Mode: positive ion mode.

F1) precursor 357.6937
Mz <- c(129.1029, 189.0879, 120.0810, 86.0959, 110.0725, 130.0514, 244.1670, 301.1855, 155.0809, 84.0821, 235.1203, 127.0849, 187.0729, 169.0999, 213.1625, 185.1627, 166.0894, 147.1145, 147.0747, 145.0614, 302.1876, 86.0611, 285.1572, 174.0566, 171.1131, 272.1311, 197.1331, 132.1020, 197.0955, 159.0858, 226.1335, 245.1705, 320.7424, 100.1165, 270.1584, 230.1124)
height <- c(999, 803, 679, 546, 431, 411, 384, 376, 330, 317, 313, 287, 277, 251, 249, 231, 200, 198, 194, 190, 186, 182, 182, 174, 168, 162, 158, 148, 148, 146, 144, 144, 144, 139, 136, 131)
By mass alone: 145.0614 C5H9N2O3+, 129.1029 C6H13N2O+, 120.0810 C8H10N+, 86.0959 C5H12N+, 86.0611 C4H8NO+. Possible markers: 120.0810 (phenylalanine immonium), 86.0959 (leucine or isoleucine immonium). Observed at 1.2 min.

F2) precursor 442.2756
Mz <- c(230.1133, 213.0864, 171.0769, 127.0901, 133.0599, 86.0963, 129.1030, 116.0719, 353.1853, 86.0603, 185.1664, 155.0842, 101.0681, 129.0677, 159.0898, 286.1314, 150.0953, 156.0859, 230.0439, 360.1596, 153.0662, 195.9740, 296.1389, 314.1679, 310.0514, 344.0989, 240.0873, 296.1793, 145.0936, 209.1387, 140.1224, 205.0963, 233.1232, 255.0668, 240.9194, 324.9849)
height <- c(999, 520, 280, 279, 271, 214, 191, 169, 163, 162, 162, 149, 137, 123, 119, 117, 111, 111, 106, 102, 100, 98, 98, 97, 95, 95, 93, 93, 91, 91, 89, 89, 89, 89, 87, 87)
By mass alone: 171.0769 C7H11N2O3+, 129.1030 C6H13N2O+, 116.0719 C5H10NO2+, 86.0963 C5H12N+, 86.0603 C4H8NO+. Possible markers: 86.0963 (leucine or isoleucine immonium). Observed at 2.2 min.

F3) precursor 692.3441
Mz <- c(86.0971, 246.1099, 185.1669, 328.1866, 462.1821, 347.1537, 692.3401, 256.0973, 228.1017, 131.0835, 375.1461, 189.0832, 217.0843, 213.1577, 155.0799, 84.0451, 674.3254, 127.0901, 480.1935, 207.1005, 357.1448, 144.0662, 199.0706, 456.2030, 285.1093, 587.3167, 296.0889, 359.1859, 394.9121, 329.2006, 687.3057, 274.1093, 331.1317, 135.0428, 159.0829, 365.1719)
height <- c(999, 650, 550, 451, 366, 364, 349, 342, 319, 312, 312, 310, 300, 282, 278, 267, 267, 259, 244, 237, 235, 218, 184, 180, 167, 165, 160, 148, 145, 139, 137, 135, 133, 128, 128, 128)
By mass alone: 144.0662 C6H10NO3+, 86.0971 C5H12N+, 84.0451 C4H6NO+. Possible markers: 86.0971 (leucine or isoleucine immonium), 84.0451 (glutamate or glutamine fragment). Observed at 2.2 min.

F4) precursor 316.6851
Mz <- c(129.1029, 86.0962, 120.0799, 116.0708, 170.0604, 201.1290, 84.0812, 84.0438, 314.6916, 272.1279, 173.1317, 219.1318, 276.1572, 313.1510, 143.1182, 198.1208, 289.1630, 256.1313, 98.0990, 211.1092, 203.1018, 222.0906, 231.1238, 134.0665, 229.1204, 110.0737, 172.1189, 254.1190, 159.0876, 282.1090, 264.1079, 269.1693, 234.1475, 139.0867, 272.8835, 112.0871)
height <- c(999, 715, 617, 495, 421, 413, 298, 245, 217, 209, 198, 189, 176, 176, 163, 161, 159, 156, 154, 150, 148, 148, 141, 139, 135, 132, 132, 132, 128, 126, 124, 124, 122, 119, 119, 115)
By mass alone: 116.0708 C5H10NO2+, 112.0871 C5H10N3+, 86.0962 C5H12N+, 84.0812 C5H10N+. Possible markers: 86.0962 (leucine or isoleucine immonium), 84.0812 (lysine or pipecolate immonium). Observed at 2.2 min.

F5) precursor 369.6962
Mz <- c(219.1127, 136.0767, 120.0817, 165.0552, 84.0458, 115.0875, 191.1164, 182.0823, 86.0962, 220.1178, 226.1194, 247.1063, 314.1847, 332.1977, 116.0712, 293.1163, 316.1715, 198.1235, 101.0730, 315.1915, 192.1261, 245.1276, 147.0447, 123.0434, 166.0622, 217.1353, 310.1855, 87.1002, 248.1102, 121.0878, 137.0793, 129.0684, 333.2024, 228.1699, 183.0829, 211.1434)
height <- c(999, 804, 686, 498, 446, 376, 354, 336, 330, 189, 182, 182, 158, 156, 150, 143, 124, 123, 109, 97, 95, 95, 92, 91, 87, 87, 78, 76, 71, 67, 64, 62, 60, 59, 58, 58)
By mass alone: 136.0767 C8H10NO+, 120.0817 C8H10N+, 116.0712 C5H10NO2+, 115.0875 C5H11N2O+, 86.0962 C5H12N+. Possible markers: 136.0767 (tyrosine immonium), 120.0817 (phenylalanine immonium), 86.0962 (leucine or isoleucine immonium). Observed at 2.8 min.

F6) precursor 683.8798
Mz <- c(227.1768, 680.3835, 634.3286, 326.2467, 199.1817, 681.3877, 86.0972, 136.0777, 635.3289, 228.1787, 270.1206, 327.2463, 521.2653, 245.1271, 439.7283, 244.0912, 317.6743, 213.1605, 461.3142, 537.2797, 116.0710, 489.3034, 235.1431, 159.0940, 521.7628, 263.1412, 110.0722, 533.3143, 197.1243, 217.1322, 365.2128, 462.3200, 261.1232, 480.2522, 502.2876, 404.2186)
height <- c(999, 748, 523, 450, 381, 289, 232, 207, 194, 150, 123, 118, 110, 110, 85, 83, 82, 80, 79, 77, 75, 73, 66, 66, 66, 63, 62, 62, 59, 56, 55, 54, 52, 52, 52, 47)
By mass alone: 116.0710 C5H10NO2+, 86.0972 C5H12N+. Possible markers: 86.0972 (leucine or isoleucine immonium). Observed at 2.9 min.

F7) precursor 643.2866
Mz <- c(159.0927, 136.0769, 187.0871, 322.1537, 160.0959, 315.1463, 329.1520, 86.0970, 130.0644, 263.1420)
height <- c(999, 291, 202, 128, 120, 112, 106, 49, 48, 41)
C34H39N6O7+; most likely C34H38N6O7 as [M+H]+. No structure assigned. Observed at 3.0 min.
Peak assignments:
  187.0871 C11H11N2O+
  159.0927 C10H11N2+
  136.0769 C8H10NO+
  86.0970 C5H12N+
Possible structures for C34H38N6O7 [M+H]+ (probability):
  NC(=O)CCC(N)C(=O)NC(Cc1c[nH]c2ccccc12)C(=O)NC(Cc1ccc(O)cc1)C(=O)NC(Cc1ccccc1)C(=O)O (in silico) (0.06)
  NC(=O)CCC(NC(=O)C(Cc1c[nH]c2ccccc12)NC(=O)C(N)Cc1ccc(O)cc1)C(=O)NC(Cc1ccccc1)C(=O)O (in silico) (0.05)
  something else (0.89)

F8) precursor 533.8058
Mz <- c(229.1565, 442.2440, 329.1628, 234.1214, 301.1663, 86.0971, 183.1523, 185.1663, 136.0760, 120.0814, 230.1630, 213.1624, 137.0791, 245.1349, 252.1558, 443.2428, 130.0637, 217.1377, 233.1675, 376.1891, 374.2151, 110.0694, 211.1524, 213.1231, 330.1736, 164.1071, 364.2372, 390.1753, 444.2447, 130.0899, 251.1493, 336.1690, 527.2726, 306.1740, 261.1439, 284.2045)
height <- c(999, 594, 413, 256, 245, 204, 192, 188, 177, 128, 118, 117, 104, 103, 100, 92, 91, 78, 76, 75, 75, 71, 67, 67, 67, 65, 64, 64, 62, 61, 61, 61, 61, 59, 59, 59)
By mass alone: 120.0814 C8H10N+, 86.0971 C5H12N+. Possible markers: 86.0971 (leucine or isoleucine immonium). Observed at 3.0 min.

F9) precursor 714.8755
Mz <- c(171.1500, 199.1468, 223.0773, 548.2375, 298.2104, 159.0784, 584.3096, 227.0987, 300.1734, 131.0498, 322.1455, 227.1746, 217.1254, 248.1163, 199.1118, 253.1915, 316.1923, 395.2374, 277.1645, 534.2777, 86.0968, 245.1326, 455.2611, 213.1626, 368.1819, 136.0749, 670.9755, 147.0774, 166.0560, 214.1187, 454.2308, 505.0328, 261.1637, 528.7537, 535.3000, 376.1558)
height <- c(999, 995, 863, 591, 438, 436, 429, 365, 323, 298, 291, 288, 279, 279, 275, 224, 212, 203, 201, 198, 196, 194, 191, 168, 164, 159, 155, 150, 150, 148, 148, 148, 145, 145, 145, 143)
By mass alone: 171.1500 C9H19N2O+, 86.0968 C5H12N+. Possible markers: 86.0968 (leucine or isoleucine immonium). Observed at 3.2 min.

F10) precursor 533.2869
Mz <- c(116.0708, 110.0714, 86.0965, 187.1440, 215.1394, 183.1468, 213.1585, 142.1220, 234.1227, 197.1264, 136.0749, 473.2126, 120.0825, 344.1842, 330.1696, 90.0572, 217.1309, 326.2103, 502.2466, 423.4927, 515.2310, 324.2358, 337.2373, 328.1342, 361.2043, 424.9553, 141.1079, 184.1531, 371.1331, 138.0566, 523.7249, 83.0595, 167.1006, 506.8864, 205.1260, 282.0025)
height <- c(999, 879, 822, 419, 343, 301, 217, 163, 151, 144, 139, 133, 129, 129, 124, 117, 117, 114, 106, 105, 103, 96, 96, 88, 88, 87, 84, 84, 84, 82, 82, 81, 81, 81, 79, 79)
Precursor loses CH5N to 502.2466. By mass alone: 116.0708 C5H10NO2+, 110.0714 C5H8N3+, 86.0965 C5H12N+. Possible markers: 110.0714 (histidine immonium), 86.0965 (leucine or isoleucine immonium). Observed at 3.3 min.

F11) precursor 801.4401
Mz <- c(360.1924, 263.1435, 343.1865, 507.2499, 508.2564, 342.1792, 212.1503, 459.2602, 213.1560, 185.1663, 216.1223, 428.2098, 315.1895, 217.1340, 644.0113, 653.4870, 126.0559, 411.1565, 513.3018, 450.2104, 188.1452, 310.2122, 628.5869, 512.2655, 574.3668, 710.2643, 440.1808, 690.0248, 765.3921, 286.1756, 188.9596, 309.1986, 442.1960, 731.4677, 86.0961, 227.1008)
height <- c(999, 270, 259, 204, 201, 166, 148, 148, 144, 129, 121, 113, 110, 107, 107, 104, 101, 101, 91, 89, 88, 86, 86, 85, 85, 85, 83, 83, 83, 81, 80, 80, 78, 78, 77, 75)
By mass alone: 126.0559 C6H8NO2+, 86.0961 C5H12N+. Observed at 3.5 min.

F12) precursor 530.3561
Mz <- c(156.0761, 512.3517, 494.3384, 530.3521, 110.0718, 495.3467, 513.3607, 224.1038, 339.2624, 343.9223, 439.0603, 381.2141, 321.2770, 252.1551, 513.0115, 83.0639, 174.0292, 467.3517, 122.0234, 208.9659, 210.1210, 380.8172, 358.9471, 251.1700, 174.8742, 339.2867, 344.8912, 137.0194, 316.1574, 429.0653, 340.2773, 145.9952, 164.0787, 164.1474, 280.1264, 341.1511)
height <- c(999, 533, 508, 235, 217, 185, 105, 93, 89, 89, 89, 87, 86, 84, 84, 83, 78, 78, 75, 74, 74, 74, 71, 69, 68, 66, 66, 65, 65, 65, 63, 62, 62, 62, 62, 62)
C30H48N3O5+; most likely C30H47N3O5 as [M+H]+. No structure assigned. This scan alone may not settle the call. Observed at 3.9 min.
Peak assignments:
  513.3607 C30H47N3O4+•
  512.3517 C30H46N3O4+ (loss of H2O)
  495.3467 C30H45N3O3+•
  494.3384 C30H44N3O3+ (loss of 2 H2O)
  321.2770 C16H37N2O4+
  316.1574 C18H22NO4+
  252.1551 C9H22N3O5+
  224.1038 C10H14N3O3+
  137.0194 C2H5N2O5+
  122.0234 C6H4NO2+
  110.0718 C5H8N3+
Possible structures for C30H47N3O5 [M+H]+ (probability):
  His-CDCA, CC(CCC(=O)NC(Cc1cnc[nH]1)C(=O)O)C1CCC2C3C(O)CC4CC(O)CCC4(C)C3CCC12C (0.13)
  His-DCA, CC(CCC(=O)NC(Cc1cnc[nH]1)C(=O)O)C1CCC2C3CCC4CC(O)CCC4(C)C3CC(O)C12C (0.04)
  something else (0.83)

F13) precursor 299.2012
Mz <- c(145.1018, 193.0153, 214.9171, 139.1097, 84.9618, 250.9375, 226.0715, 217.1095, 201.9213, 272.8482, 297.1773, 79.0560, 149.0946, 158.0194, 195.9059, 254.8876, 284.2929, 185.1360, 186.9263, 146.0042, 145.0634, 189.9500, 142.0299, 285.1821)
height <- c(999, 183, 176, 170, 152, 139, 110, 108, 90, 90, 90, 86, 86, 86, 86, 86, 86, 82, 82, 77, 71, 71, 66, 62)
Tentative composition C20H27O2+. Observed at 5.2 min.

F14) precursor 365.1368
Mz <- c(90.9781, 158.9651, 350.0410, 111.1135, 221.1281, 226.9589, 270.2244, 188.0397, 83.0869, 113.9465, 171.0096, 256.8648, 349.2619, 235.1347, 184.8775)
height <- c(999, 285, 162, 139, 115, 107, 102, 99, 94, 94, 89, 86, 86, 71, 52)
Tentative composition C22H21O5+. Possibly formed in the source. Much of the strong signal is not assigned to this ion. Observed at 6.5 min.

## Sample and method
Source given for the study: multiple bacteria species
Acquired on: maXis
Preparation in this study: Cultures frozen, freeze-thawed, extracted with methanol, dried and resuspended in 50% methanol with sulfadimethoxine. Thermo UltiMate UPLC, Kinetex polar C18, Bruker maXis HD Q-ToF, positive ESI MS/MS.
This injection: strain: Clostridium sp. 7_2_43FAA; material: bacterial culture; time: 72 h anaerobic incubation; method: polar C18 reverse phase, positive ESI, maXis Q-ToF; medium: fecal culture medium with bile salts; extract: methanol
Dataset: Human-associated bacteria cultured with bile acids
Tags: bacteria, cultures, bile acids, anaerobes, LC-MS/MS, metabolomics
